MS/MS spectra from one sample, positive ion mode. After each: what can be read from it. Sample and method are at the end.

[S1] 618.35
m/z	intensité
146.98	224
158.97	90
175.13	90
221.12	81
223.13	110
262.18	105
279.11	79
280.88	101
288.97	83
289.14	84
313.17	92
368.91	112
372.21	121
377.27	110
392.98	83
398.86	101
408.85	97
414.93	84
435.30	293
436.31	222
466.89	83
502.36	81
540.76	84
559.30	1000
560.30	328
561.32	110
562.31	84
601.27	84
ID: A weak lead: LPC 24:6, C32H54NO7P, [M+Na]+. This ion alone may not settle the call. Estimated probability 0.63. Retention 6.6 min.

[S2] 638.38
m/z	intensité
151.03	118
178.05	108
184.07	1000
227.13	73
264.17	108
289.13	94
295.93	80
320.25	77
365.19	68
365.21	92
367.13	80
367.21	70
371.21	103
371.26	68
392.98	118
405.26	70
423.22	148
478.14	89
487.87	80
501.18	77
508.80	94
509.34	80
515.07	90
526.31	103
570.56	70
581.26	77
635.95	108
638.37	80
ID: A weak lead: PC 26:6, C34H56NO8P, [M+H]+. This scan alone may not settle the call. Estimated probability 0.69. Retention 6.6 min.

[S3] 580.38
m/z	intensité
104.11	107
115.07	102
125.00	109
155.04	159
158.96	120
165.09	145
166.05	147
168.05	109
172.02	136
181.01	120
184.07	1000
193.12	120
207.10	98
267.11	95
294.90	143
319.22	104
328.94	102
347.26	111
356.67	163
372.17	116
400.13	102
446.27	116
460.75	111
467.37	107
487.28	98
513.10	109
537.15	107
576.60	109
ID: Tentative composition C32H55NO6P+. This scan alone may not settle the call. Estimated probability 0.70. Retention 6.7 min.

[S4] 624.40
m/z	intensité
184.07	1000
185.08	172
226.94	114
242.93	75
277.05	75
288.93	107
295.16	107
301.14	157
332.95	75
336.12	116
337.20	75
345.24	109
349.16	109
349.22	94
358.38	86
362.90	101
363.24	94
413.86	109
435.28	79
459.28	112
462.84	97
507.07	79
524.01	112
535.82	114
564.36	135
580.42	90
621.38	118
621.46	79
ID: A weak lead: PC 26:4, C34H60NO8P, [M+H-H2O]+. Estimated probability 0.58. Retention 6.8 min.

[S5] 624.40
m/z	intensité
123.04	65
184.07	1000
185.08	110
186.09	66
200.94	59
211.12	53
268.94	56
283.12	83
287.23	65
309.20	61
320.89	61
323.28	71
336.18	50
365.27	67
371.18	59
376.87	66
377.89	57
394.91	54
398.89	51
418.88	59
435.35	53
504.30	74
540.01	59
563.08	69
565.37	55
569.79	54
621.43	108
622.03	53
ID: A weak lead: LPC 26:6, C34H58NO7P, [M+H]+. Estimated probability 0.61. Retention 7.2 min.

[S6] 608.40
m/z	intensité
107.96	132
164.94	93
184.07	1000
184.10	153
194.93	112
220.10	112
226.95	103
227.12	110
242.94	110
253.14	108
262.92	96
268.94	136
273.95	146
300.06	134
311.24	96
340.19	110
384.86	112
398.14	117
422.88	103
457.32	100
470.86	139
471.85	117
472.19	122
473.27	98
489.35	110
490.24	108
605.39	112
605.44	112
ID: A weak lead: LPC 26:5, C34H60NO7P, [M+H-H2O]+. This scan alone may not settle the call. Estimated probability 0.69. Retention 7.4 min.

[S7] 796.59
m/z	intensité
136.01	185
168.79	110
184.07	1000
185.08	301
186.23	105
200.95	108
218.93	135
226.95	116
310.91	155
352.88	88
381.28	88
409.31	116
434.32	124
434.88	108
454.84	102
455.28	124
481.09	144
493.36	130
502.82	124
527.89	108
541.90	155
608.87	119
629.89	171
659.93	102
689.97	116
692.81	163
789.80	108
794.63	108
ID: Tentative composition C45H83NO8P+. This scan alone may not settle the call. Retention 8.5 min.

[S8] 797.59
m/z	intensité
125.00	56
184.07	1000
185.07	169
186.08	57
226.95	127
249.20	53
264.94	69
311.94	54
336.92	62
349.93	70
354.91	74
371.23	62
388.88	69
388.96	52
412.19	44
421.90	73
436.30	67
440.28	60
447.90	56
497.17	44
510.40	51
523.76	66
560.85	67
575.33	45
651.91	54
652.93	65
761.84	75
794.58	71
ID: Tentative composition C45H83NO8P+. Retention 8.8 min.

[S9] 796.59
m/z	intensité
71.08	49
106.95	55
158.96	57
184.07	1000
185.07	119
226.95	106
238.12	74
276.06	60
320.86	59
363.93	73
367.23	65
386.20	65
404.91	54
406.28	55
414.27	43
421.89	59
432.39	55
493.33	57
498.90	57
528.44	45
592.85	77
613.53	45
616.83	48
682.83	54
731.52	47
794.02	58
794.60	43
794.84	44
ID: Tentative composition C45H83NO8P+. Retention 8.8 min.

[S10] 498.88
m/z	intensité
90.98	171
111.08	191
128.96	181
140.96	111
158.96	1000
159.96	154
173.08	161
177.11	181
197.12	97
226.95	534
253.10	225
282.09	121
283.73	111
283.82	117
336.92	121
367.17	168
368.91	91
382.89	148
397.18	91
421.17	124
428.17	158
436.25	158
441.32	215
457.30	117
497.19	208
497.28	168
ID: Reads as inorganic or metal-containing ion. This scan alone may not settle the call. Estimated probability 0.75. Retention 8.9 min.

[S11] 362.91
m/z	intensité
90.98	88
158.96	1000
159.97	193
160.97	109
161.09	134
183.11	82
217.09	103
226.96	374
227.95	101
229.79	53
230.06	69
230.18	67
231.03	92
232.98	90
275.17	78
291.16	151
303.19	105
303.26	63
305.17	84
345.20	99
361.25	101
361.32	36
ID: Reads as inorganic or metal-containing ion. This scan alone may not settle the call. Estimated probability 0.57. Retention 9.1 min.

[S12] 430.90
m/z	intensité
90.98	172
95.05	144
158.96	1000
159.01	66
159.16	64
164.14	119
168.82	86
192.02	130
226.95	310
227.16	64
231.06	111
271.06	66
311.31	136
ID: Reads as inorganic or metal-containing ion. Estimated probability 0.80. Retention 9.3 min.

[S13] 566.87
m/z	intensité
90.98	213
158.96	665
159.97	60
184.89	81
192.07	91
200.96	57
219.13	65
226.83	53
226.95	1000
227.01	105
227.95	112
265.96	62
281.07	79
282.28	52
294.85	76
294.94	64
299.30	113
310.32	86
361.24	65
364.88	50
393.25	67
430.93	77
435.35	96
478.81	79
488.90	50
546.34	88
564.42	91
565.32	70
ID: Reads as inorganic or metal-containing ion. This scan alone may not settle the call. Estimated probability 0.71. Retention 9.4 min.

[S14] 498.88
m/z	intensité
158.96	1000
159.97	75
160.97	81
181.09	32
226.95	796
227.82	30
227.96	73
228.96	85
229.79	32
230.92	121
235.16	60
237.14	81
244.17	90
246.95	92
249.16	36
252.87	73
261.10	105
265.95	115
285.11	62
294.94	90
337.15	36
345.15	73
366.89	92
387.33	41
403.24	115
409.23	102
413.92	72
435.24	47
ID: Reads as inorganic or metal-containing ion. This scan alone may not settle the call. Estimated probability 0.61. Retention 9.5 min.

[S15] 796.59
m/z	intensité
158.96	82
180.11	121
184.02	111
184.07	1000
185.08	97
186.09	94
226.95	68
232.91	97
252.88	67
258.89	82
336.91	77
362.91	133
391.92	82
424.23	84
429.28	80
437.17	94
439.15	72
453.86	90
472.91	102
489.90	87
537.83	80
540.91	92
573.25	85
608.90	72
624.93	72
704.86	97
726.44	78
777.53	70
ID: Tentative composition C45H83NO8P+. Retention 9.5 min.

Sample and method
Organism or sample type: Acropora yongei
Acquired on: maXis
Study design: Acropora yongei corals were examined for changes in platelet-activating factor (PAF) and related lipids under tissue growth, shading versus higher UV light, and competitive interactions.
Method: C18 UPLC, positive ESI, maXis Q-TOF
Extract: 70% methanol
Material: coral tissue extract
Data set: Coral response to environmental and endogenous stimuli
